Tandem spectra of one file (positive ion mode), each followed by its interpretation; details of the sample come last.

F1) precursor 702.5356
Minor (<15%):
87.044 [C4H7O2+]	90.063	90.977	91.891	131.070	134.089	158.964	177.112 [C8H17O4+]	184.074	221.137	226.951
Major (>50%):
89.060 [C4H9O2+]	133.086 [C6H13O3+]
ID: Best ion formula, uncertain: C35H76NO12+. Elutes at 6.1 min.
Chance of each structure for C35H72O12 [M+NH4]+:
- 0.41 CCCCCCCCCCCCCOCCOCCOCCOCCOCCOCCOCCOCCOCCOCCOCCO
- 0.59 none of these

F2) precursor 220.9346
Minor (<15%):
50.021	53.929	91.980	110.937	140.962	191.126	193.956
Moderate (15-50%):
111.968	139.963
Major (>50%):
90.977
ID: Reads as inorganic or metal-containing ion. Elutes at 6.0 min.

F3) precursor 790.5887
Minor (<15%):
72.919	87.044 [C4H7O2+]	90.063	94.968	113.071	145.145	177.112 [C8H17O4+]	191.091 [C8H15O5+]	227.247	762.200	779.699
Major (>50%):
89.060 [C4H9O2+]	133.086 [C6H13O3+]
ID: Best ion formula, uncertain: C39H84NO14+. Elutes at 6.1 min.
Chance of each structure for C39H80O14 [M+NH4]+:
- 0.47 CCCCCCCCCCCCCOCCOCCOCCOCCOCCOCCOCCOCCOCCOCCOCCOCCOCCO
- 0.53 none of these

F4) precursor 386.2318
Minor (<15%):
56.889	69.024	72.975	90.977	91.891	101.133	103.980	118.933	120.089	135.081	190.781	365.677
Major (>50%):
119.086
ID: Small ions: 135.081 C9H11O+, 119.086 C9H11+. Tentative formulas, best first: C23H32NO4+ 0.22. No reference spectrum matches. Elutes at 5.9 min.

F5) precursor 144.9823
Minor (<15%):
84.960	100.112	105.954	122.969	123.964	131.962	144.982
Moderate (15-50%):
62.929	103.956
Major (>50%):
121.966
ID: Reads as inorganic or metal-containing ion. Elutes at 5.9 min.

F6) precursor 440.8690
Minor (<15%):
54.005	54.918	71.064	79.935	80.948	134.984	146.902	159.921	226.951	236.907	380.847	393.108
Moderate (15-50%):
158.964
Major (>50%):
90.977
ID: Reads as inorganic or metal-containing ion. Elutes at 6.1 min.

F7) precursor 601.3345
Minor (<15%):
57.070 [C4H9+]	64.978	71.086 [C5H11+]	83.086 [C6H11+]	85.101 [C6H13+]	90.977	94.894	95.085 [C7H11+]	98.984 [H4O4P+]	109.101 [C8H13+]	240.093	254.887	279.793	352.678	404.337	405.791	465.729	542.982
Moderate (15-50%):
89.060 [C4H9O2+]	133.086 [C6H13O3+]	155.010 [C3H8O5P+]	342.308
Major (>50%):
341.305 [C21H41O3+]
ID: Likely the lipid LPI 18:0 (C27H53O12P, [M+H]+). Elutes at 6.0 min.

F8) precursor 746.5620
Minor (<15%):
87.044 [C4H7O2+]	154.169	155.089	177.113 [C8H17O4+]	249.120	405.707	423.811	433.463	438.496	534.165	653.519 [C35H73O10+ (loss of C2H7NO3)]	736.319
Major (>50%):
89.060 [C4H9O2+]	133.086 [C6H13O3+]
ID: Ion C37H80NO13+, likely [M+NH4]+ of C37H76O13; structure open. Class: Organooxygen compounds. Elutes at 6.1 min.
Chance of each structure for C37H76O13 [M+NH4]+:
- 0.46 CCCCCCCCCCCCCOCCOCCOCCOCCOCCOCCOCCOCCOCCOCCOCCOCCO
- 0.04 CC(C)CCCCCCCCCCOCCOCCOCCOCCOCCOCCOCCOCCOCCOCCOCCOCCO
- 0.50 none of these

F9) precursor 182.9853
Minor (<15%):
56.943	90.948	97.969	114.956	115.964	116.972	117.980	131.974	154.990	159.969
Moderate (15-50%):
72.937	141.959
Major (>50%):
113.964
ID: Reads as inorganic or metal-containing ion. Elutes at 6.0 min.

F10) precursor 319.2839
Minor (<15%):
54.076	85.101	90.976	107.070 [C4H11O3+]	133.086	152.100	175.161	177.850	182.895
Moderate (15-50%):
151.096 [C6H15O4+]	184.889
Major (>50%):
89.060
ID: [M+H]+ of C18H38O4; probably Triethylene Glycol Monododecyl Ether, CCCCCCCCCCCCOCCOCCOCCO or a near isomer. Class: Organooxygen compounds. Elutes at 6.0 min.
Chance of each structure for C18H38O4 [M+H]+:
- 0.79 Triethylene Glycol Monododecyl Ether, CCCCCCCCCCCCOCCOCCOCCO
- 0.21 none of these

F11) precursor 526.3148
Minor (<15%):
60.045 [C2H6NO+]	67.055	69.070 [C5H9+]	71.086 [C5H11+]	81.070 [C6H9+]	83.086 [C6H11+]	85.101 [C6H13+]	89.043	89.060	95.085 [C7H11+]	97.101 [C7H13+]	98.984 [H4O4P+]	104.107 [C5H14NO+]	109.101 [C8H13+]	111.117	123.117	173.021 [C3H10O6P+]	184.074 [C5H15NO4P+]	267.268	354.300 [C21H40NO3+]	355.303	421.271 [C21H42O6P+]
Moderate (15-50%):
57.070 [C4H9+]	106.050 [C3H8NO3+]	342.308
Major (>50%):
88.039 [C3H6NO2+]	155.010 [C3H8O5P+]	341.305 [C21H41O3+]
ID: Tentatively the lipid LPS 18:0 (C24H48NO9P, [M+H]+). Elutes at 5.9 min.

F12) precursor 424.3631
Minor (<15%):
90.063	90.977	134.089	151.097 [C6H15O4+]	177.112	195.123 [C8H19O5+]	240.152
Major (>50%):
89.060	133.086	239.149 [C10H23O6+]
ID: [M+NH4]+ of C22H46O6; probably Laureth-5, CCCCCCCCCCCCOCCOCCOCCOCCOCCO or a near isomer. Class: Organooxygen compounds. Elutes at 5.9 min.
Chance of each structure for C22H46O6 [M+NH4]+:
- 0.49 Laureth-5, CCCCCCCCCCCCOCCOCCOCCOCCOCCO
- 0.17 CCCCCCCCCCC(C)OCCOCCOCCOCCOCCO
- 0.09 CCCCCCCCCC(CC)OCCOCCOCCOCCOCCO
- 0.04 CCCCCCCC(CCCC)OCCOCCOCCOCCOCCO
- 0.21 none of these

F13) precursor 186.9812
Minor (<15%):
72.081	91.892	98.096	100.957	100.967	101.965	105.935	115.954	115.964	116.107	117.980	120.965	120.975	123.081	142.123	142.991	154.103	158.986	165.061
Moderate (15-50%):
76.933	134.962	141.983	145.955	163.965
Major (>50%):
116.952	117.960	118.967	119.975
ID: Reads as inorganic or metal-containing ion. Elutes at 6.1 min.

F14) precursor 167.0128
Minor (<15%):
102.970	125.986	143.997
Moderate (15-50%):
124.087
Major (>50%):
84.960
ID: Probably not a sample metabolite as such: calcium adduct ion, CaC5H7N2O2+. Elutes at 6.0 min.

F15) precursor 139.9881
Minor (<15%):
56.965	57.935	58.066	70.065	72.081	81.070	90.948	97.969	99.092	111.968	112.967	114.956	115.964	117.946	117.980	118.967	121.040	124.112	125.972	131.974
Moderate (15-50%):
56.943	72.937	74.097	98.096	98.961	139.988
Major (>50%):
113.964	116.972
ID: Reads as inorganic or metal-containing ion. Elutes at 6.1 min.

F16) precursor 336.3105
Minor (<15%):
57.070	71.086	80.948	90.977	107.070	133.086	152.100
Major (>50%):
89.060	151.096 [C6H15O4+]
ID: [M+NH4]+ of C18H38O4; probably Triethylene Glycol Monododecyl Ether, CCCCCCCCCCCCOCCOCCOCCO or a near isomer. Class: Organooxygen compounds. Elutes at 6.0 min.
Chance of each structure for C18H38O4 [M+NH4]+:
- 0.78 Triethylene Glycol Monododecyl Ether, CCCCCCCCCCCCOCCOCCOCCO
- 0.05 2-[2-(2-dodecan-2-yloxyethoxy)ethoxy]ethanol, CCCCCCCCCCC(C)OCCOCCOCCO
- 0.04 2-[2-(2-dodecan-3-yloxyethoxy)ethoxy]ethanol, CCCCCCCCCC(CC)OCCOCCOCCO
- 0.13 none of these

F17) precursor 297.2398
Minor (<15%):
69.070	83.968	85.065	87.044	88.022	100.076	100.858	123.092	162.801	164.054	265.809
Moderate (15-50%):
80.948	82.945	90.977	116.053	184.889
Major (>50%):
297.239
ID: Ion formula C16H34NaO3+; adduct and structure open. Another ion of the same compound would help confirm this. Much of the strong signal is not assigned to this ion. Elutes at 6.0 min.

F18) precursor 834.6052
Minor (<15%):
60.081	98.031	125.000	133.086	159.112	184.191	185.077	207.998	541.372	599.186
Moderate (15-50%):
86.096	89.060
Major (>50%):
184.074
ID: Small ions: 133.086 C6H13O3+, 89.060 C4H9O2+, 86.096 C5H12N+, 60.081 C3H10N+. No formula scored well. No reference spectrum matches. Elutes at 6.0 min.

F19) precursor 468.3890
Minor (<15%):
90.063	134.089	177.112	195.123	239.149	284.178
Moderate (15-50%):
283.175 [C12H27O7+]
Major (>50%):
89.060	133.086
ID: Ion C24H54NO7+, likely [M+NH4]+ of C24H50O7; structure open. Class: Organooxygen compounds. Elutes at 5.9 min.
Chance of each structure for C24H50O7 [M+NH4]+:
- 0.38 Hexaethylene glycol monododecyl ether, CCCCCCCCCCCCOCCOCCOCCOCCOCCOCCO
- 0.05 CCCCCCCCCCC(C)OCCOCCOCCOCCOCCOCCO (in silico)
- 0.57 none of these

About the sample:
Species: Mus sp.
MS platform: Q Exactive
Material: small intestine lumen contents
Data set: Mice GI lumen contents
MassIVE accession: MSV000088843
